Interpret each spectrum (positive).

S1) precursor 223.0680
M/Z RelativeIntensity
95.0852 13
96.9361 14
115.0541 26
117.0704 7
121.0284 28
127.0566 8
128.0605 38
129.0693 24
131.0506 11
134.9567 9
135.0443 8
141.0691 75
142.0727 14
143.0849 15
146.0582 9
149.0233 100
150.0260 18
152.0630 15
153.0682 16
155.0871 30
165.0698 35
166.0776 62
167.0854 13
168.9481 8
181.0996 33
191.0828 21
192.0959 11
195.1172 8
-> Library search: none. No confident formula. It comes off at 8.4 min.

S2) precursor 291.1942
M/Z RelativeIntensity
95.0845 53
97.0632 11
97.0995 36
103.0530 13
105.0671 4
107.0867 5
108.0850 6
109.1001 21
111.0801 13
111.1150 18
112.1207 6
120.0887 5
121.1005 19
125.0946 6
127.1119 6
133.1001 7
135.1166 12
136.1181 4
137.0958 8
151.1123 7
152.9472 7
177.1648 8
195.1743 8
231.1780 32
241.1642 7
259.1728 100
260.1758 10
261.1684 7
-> Tentative composition C18H27O3+. Confidence 0.80. It comes off at 9.0 min.
Peak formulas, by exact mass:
95.0845 C7H11+
97.0632 C6H9O+
97.0995 C7H13+
103.0530 C8H7+
107.0867 C8H11+
109.1001 C8H13+
111.0801 C7H11O+
111.1150 C8H15+
121.1005 C9H13+
125.0946 C8H13O+
127.1119 C8H15O+
133.1001 C10H13+
135.1166 C10H15+
137.0958 C9H13O+
151.1123 C10H15O+
177.1648 C13H21+
195.1743 C13H23O+ (C5H4O2 lost)

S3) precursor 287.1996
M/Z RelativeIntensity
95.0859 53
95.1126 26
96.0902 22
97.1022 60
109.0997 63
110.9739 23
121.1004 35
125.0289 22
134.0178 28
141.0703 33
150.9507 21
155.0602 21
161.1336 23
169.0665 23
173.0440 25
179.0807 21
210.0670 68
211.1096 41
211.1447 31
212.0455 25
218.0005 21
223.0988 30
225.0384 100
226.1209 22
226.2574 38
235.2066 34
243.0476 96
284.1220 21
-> Tentative composition C17H28NaO2+. Another ion of the same compound would help confirm this. Much of the strong signal is not assigned to this ion. It comes off at 10.1 min.

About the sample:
Organism or sample type: Photorhabdus or Xenorhabdus
Acquired on: impact
Preparation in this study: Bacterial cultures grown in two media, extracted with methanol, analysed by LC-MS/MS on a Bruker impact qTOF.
Extract: methanol
Method: Bruker impact qTOF LC-MS/MS
Material: bacterial culture extract
Title: PhotoXeno Thai screen
MassIVE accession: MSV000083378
